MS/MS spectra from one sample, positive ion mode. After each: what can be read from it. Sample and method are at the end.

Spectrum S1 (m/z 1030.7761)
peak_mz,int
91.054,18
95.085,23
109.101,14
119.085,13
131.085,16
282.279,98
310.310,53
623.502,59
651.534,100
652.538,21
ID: Tentative composition C61H109NO9P+. A better scan would help confirm this. tR 64.4 min.
Peaks:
310.310 C20H40NO+
282.279 C18H36NO+
131.085 C10H11+
119.085 C9H11+
109.101 C8H13+
95.085 C7H11+
91.054 C7H7+
Chance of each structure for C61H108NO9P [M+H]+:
CCC=CCC=CCC=CCCCCCCCCCC(=O)OCC(COP(=O)(O)OCCNC(=O)CCCCCCCCCCCCCCC)OC(=O)CCCCCCCCCC=CCC=CCC=CCC, p=6%
CCC=CCC=CCC=CCC=CCC=CCC=CCCCCCCCCCCCCCCCCC(=O)OCC(COP(=O)(O)OCCNC(=O)CCCCCCCCCCCCCCC)OC(=O)CCC, p=3%
CCC=CCC=CCC=CCCCCCCCCCC(=O)OC(COC(=O)CCCCCCC=CCC=CCC=CCCCCC)COP(=O)(O)OCCNC(=O)CCCCCCCCCCCCCCC, p=3%
not listed, p=88%

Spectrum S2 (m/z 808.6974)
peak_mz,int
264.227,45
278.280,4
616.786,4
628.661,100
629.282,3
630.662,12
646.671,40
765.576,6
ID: Ion formula C49H94NO7+; adduct and structure open. A better scan would help confirm this. tR 64.4 min.

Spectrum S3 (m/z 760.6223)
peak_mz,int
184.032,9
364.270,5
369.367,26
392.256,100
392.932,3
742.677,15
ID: Likely formula C43H86NO7P ([M+H]+, ion C43H87NO7P+). Class: Glycerophospholipids. A better scan would help confirm this. tR 64.5 min.

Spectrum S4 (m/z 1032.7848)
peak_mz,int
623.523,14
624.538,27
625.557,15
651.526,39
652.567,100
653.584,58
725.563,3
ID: Tentative composition C61H109NO9P+. What was isolated is the M+2 isotope of that ion. tR 64.5 min.

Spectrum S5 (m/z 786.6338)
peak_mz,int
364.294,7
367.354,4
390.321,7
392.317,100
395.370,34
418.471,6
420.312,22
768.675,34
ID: Tentative composition C45H89NO7P+. A better scan would help confirm this. tR 64.6 min.

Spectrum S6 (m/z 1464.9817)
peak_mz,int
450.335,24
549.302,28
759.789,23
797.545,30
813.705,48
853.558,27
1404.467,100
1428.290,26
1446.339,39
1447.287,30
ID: Tentative composition C81H144NO17P2+. Much of the strong signal is not assigned to this ion. tR 64.6 min.

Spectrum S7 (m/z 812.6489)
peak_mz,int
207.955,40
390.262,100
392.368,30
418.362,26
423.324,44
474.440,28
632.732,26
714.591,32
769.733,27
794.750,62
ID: Likely formula C47H90NO7P ([M+H]+, ion C47H91NO7P+). Class: Glycerophospholipids. A better scan would help confirm this. tR 64.7 min.
Peaks:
474.440 C32H58O2+•
390.262 C23H36NO4+

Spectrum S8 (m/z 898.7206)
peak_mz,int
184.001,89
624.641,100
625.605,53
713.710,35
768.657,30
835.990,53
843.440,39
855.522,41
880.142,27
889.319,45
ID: Tentative composition C52H101NO8P+. A better scan would help confirm this. tR 64.7 min.

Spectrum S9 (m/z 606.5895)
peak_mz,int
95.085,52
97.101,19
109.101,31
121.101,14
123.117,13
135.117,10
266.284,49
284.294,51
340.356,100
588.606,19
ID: By mass alone: 135.117 C10H15+, 123.117 C9H15+, 121.101 C9H13+, 109.101 C8H13+, 97.101 C7H13+, 95.085 C7H11+. tR 64.7 min.

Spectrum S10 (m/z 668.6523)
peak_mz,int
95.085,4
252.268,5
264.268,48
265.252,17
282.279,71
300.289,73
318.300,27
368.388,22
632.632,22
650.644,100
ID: Probably Cer 42:0;O3, C42H85NO4, as [M+H]+. tR 64.8 min.
Peaks:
650.644 C42H84NO3+ loss of H2O
632.632 C42H82NO2+ loss of 2 H2O
368.388 C24H50NO+
318.300 C18H40NO3+
300.289 C18H38NO2+
282.279 C18H36NO+
265.252 C18H33O+
264.268 C18H34N+
252.268 C17H34N+
95.085 C7H11+

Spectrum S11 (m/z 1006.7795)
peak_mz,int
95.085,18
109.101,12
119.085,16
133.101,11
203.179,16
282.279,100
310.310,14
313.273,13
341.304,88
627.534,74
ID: Tentative composition C59H109NO9P+. tR 64.8 min.
Peaks:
627.534 C41H71O4+
341.304 C21H41O3+
313.273 C19H37O3+
310.310 C20H40NO+
282.279 C18H36NO+
203.179 C15H23+
133.101 C10H13+
119.085 C9H11+
109.101 C8H13+
95.085 C7H11+
Chance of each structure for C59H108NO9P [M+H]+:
CCCCCC=CCC=CCC=CCC=CCCCC(=O)OC(COC(=O)CCCCCCCCCCCCCCCCC)COP(=O)(O)OCCNC(=O)CCCCCCCCCCCCCCC, p=25%
CCCCCC=CCC=CCC=CCC=CCCCC(=O)OCC(COP(=O)(O)OCCNC(=O)CCCCCCCCCCCCCCC)OC(=O)CCCCCCCCCCCCCCCCC, p=20%
not listed, p=55%

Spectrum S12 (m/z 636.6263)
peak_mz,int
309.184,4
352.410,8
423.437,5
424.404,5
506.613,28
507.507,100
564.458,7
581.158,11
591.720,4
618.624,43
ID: Tentative composition C41H82NO3+. Much of the strong signal is not assigned to this ion. tR 64.8 min.

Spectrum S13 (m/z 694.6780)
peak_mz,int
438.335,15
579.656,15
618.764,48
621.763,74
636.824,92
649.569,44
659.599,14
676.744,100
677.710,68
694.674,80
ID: Reads as inorganic or metal-containing ion. tR 64.9 min.

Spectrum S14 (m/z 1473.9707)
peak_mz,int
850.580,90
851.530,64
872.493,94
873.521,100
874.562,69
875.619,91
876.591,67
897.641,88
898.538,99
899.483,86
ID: Tentative composition C81H144NaO17P2+. A better scan would help confirm this. Much of the strong signal is not assigned to this ion. tR 64.9 min.

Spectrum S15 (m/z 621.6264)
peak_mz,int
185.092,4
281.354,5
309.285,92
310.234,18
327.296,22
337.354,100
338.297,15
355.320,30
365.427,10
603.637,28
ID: Ion formula C40H81N2O2+; adduct and structure open. A better scan would help confirm this. Much of the strong signal is not assigned to this ion. tR 64.9 min.

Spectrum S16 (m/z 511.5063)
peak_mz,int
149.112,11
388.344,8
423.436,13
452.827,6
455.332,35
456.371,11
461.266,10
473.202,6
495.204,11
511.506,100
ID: Tentative composition C33H67O3+. A better scan would help confirm this. tR 64.9 min.

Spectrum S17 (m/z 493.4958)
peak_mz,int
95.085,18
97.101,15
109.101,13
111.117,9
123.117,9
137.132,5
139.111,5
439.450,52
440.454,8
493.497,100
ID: Tentative composition C33H65O2+. Another ion of the same compound would help confirm this. tR 65.0 min.
Peaks:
493.497 precursor
439.450 C29H59O2+ loss of C4H6
139.111 C9H15O+
137.132 C10H17+
123.117 C9H15+
111.117 C8H15+
109.101 C8H13+
97.101 C7H13+
95.085 C7H11+

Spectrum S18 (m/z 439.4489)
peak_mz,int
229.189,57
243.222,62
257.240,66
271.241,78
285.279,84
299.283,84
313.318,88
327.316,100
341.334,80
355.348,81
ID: Ion formula C29H59O2+; adduct and structure open. A better scan would help confirm this. Much of the strong signal is not assigned to this ion. tR 65.0 min.

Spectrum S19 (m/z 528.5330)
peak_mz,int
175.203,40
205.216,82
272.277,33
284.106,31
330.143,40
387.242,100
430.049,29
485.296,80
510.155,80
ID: Tentative composition C33H70NO3+. A better scan would help confirm this. tR 65.0 min.

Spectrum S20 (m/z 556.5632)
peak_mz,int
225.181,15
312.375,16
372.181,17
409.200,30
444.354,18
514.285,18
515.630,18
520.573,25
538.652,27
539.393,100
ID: Tentative composition C35H74NO3+. A better scan would help confirm this. tR 65.0 min.

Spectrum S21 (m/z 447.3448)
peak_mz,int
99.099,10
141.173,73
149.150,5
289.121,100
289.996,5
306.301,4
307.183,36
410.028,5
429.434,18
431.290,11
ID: Tentative composition C28H47O4+. Much of the strong signal is not assigned to this ion. tR 65.1 min.

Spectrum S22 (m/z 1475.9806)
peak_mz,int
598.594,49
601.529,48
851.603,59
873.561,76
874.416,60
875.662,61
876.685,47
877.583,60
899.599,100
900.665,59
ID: Tentative composition C81H144NaO17P2+. What was isolated is the M+2 isotope of that ion. tR 65.2 min.

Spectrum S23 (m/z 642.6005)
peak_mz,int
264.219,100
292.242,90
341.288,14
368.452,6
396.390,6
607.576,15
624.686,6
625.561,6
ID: Tentative composition C39H80NO5+. tR 65.2 min.

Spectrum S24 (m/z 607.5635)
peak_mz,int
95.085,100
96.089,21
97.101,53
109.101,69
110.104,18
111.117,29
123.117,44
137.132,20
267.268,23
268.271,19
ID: Ion formula C39H75O4+; adduct and structure open. Class: Glycerolipids. tR 65.2 min.
Peaks:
267.268 C18H35O+
137.132 C10H17+
123.117 C9H15+
111.117 C8H15+
109.101 C8H13+
97.101 C7H13+
95.085 C7H11+

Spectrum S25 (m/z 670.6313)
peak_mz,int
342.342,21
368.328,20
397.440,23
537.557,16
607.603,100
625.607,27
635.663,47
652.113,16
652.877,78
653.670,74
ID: Tentative composition C41H84NO5+. tR 65.3 min.

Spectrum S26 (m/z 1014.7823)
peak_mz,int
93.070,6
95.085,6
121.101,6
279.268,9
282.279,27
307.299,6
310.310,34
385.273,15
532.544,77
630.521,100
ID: By mass alone: 121.101 C9H13+, 95.085 C7H11+, 93.070 C7H9+. tR 65.3 min.

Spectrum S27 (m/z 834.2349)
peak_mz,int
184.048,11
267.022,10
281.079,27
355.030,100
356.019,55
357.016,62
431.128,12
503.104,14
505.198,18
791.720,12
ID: Reads as siloxane background ion. A better scan would help confirm this. tR 65.3 min.

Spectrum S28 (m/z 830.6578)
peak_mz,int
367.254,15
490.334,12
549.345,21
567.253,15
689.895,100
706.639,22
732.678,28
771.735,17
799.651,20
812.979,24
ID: Ion formula C47H93NO8P+; adduct and structure open. A better scan would help confirm this. tR 65.3 min.

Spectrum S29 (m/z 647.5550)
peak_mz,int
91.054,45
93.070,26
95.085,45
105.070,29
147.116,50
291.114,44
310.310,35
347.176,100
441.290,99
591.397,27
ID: Tentative composition C39H76NaO5+. A better scan would help confirm this. tR 65.3 min.
Peaks:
147.116 C11H15+
105.070 C8H9+
95.085 C7H11+
93.070 C7H9+
91.054 C7H7+

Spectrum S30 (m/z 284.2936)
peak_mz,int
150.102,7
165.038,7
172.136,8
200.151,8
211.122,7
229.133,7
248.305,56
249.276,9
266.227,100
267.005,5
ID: Tentative composition C18H38NO+. tR 65.6 min.

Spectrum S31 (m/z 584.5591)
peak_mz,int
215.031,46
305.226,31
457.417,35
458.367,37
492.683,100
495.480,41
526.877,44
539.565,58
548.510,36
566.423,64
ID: Tentative composition C36H74NO4+. tR 65.7 min.

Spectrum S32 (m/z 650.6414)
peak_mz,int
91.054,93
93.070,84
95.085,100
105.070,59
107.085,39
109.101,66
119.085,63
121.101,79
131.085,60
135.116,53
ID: Tentative composition C42H84NO3+. Another ion of the same compound would help confirm this. tR 65.7 min.
Peaks:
135.116 C10H15+
131.085 C10H11+
121.101 C9H13+
119.085 C9H11+
109.101 C8H13+
107.085 C8H11+
105.070 C8H9+
95.085 C7H11+
93.070 C7H9+
91.054 C7H7+

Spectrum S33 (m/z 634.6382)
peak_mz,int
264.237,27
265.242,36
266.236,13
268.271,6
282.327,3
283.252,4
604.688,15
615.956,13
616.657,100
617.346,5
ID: Tentative composition C42H82NO2+. What was isolated is the M+2 isotope of that ion. tR 65.7 min.

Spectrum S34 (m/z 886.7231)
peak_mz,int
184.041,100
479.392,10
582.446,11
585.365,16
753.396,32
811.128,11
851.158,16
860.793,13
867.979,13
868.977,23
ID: Tentative composition C51H101NO8P+. A better scan would help confirm this. tR 65.8 min.

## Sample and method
Source: Mus musculus
Acquired on: LTQ Orbitrap Velos
Preparation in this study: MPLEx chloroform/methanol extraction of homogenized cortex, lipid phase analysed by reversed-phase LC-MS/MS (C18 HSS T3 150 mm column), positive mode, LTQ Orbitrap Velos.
Strain: C57BL/6J
Method: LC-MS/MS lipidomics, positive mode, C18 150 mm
Treatment: wild-type West Nile virus
Extract: MPLEx chloroform/methanol, lipid phase
Material: brain cortex
Time: 2 days
Title: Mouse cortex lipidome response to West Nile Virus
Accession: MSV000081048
